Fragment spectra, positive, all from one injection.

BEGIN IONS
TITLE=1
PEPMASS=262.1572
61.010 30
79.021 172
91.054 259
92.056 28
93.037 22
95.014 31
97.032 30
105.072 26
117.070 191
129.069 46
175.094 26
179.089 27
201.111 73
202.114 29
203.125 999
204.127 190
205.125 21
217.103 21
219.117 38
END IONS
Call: Low-mass fragments fit 117.070 C9H9+, 91.054 C7H7+. Elutes at 7.0 min.

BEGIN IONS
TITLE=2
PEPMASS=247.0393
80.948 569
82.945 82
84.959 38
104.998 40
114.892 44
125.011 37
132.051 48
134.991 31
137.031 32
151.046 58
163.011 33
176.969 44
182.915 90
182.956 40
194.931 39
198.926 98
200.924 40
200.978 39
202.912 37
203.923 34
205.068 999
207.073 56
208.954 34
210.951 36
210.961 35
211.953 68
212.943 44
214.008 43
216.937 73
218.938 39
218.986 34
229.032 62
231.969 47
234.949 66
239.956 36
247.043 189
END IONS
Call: Likely inorganic or metal-containing ion. Elutes at 1.0 min.

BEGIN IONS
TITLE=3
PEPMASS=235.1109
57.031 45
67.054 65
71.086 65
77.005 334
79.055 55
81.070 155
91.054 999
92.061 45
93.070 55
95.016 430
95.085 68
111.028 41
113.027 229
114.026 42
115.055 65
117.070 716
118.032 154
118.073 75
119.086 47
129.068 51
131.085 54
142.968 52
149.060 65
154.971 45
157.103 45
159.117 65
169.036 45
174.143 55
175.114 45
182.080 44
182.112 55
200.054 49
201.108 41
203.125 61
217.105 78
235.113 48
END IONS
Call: Low-mass fragments fit 159.117 C12H15+, 117.070 C9H9+, 115.055 C9H7+, 95.085 C7H11+, 93.070 C7H9+, 91.054 C7H7+, 81.070 C6H9+, 79.055 C6H7+, 71.086 C5H11+, 67.054 C5H7+. Elutes at 7.1 min.

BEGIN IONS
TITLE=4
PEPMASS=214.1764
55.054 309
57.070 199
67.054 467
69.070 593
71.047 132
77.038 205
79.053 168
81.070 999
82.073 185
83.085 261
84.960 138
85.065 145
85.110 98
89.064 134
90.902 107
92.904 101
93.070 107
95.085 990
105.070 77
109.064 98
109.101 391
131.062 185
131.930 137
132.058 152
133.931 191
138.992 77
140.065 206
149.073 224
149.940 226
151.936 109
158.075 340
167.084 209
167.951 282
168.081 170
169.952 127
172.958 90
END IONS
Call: No annotation. Elutes at 7.3 min.

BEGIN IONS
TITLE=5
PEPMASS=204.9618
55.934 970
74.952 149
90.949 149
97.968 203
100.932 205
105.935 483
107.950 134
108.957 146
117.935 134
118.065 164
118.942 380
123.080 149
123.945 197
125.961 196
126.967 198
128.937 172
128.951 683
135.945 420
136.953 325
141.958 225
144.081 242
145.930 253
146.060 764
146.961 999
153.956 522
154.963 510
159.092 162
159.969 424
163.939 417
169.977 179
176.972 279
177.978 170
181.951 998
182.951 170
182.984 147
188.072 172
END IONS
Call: Likely inorganic or metal-containing ion. Elutes at 2.5 min.

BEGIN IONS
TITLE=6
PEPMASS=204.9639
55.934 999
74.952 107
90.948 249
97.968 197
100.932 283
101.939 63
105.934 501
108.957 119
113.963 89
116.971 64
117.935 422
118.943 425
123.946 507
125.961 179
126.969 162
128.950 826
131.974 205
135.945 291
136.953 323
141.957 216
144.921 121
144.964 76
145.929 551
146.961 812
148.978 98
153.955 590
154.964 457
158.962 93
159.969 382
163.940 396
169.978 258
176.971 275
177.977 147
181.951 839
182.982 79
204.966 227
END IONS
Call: Likely inorganic or metal-containing ion. Elutes at 0.1 min.

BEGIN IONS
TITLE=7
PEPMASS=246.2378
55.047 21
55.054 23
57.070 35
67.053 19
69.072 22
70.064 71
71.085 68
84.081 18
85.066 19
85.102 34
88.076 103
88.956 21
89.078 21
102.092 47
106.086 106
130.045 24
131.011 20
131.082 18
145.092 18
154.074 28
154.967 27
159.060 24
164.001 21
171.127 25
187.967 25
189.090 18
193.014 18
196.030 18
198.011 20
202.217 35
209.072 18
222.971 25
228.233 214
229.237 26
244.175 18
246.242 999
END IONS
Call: Unknown. Elutes at 6.7 min.

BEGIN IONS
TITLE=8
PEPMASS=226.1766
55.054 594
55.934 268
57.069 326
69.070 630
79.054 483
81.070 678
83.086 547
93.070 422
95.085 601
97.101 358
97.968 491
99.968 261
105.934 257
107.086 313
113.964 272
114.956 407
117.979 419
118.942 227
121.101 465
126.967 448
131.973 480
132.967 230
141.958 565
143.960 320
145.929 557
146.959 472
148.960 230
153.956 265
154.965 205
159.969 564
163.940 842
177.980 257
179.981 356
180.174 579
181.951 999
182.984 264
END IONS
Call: Low-mass fragments fit 57.069 C4H9+. Elutes at 7.2 min.

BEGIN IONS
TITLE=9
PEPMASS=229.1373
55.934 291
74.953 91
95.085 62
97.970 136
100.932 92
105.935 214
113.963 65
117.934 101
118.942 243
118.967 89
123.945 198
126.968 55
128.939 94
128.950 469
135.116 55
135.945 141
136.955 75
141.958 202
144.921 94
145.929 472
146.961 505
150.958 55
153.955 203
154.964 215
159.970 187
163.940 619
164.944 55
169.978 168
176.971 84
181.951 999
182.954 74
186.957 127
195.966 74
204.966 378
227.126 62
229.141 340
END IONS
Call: Likely inorganic or metal-containing ion. Elutes at 5.7 min.

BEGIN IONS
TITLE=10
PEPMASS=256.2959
57.069 669 C4H9+
58.072 22
71.085 545 C5H11+
76.075 27
84.960 21
89.060 31
126.973 23
142.158 40 C9H20N+
144.174 999 C9H22N+
145.178 61
187.047 24
226.946 20
END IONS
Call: Ion formula probably C17H38N+. Elutes at 7.7 min.

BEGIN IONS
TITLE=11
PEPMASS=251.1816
46.067 27
57.033 118 C3H5O+
59.049 999 C3H7O+
60.053 41
69.069 34
77.004 52
77.060 37
80.946 46
81.070 50 C6H9+
83.049 34
86.097 39
91.056 102
95.016 66
113.026 66
115.071 38
118.031 49
119.030 41
152.144 31
153.983 28
159.023 34
165.053 44
168.960 30
193.919 33
194.939 58
195.099 28
195.136 32
204.083 56
204.933 28
206.075 33
206.179 27
208.945 33
209.062 46
225.957 37
233.098 38
247.943 30
248.985 40
END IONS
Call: Ion formula probably C12H27O5+. A better scan would help confirm this. Elutes at 5.8 min.
Chance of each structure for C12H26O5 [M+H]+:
Tetrapropylene glycol, CC(O)COC(C)COC(C)COC(C)CO 29%
CC(O)COC(C)COCC(C)OCC(C)O 3%
none of these 68%

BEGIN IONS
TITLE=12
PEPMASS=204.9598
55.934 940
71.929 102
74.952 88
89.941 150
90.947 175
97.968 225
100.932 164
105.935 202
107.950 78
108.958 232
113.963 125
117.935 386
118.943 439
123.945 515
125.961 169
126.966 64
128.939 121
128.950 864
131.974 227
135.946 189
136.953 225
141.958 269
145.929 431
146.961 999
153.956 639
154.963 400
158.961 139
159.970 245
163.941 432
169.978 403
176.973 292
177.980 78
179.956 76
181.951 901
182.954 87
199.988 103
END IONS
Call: Likely inorganic or metal-containing ion. Elutes at 0.1 min.

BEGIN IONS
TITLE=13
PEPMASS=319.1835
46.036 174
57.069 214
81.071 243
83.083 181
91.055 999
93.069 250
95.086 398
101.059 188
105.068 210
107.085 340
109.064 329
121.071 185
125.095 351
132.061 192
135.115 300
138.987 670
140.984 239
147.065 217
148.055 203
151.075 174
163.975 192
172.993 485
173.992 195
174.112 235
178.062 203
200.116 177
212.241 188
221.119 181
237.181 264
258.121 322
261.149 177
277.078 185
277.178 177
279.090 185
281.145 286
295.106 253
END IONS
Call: Low-mass fragments fit 107.085 C8H11+, 95.086 C7H11+, 93.069 C7H9+, 81.071 C6H9+, 57.069 C4H9+. Elutes at 7.4 min.

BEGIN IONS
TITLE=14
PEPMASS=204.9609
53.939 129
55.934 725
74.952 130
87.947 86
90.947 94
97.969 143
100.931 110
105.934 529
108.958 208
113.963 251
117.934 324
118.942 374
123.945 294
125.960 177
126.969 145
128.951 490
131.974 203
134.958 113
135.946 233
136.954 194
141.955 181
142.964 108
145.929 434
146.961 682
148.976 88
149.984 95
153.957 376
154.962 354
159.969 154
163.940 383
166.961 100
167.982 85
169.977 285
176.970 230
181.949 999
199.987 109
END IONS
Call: Likely inorganic or metal-containing ion. Elutes at 3.8 min.

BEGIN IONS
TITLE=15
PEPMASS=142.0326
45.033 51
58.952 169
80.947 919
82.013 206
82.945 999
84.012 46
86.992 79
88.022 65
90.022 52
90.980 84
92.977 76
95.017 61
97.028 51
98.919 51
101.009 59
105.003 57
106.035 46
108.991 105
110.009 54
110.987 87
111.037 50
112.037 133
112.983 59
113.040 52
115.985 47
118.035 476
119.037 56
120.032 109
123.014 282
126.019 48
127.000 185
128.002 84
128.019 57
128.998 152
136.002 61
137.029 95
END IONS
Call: Losses from the precursor: C2H4O2 to 82.013. Elutes at 1.1 min.

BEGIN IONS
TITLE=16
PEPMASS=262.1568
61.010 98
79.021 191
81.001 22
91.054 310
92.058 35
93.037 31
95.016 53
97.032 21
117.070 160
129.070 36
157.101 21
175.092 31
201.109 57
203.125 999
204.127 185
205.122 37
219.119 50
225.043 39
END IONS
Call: Low-mass fragments fit 117.070 C9H9+, 91.054 C7H7+. Elutes at 7.5 min.

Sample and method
Species: Taonia atomaria
Acquired on: LCMS q-Tof
Preparation in this study: Fronds dipped 5 s in methanol; UHPLC (Kinetex phenylhexyl) with Bruker QToF Impact II, positive ESI; XCMS processing.
Sample metadata: extract: methanol, 5 s dip; material: algal surface extract
Study: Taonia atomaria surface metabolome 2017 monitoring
